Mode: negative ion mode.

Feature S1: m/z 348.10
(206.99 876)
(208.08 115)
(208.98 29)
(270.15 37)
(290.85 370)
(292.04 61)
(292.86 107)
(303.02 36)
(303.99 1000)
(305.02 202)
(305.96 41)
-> Tentative composition C16H18N3O4S-. This spectrum alone may not be enough to confirm it. It comes off at 10.1 min. Collision energy 35.
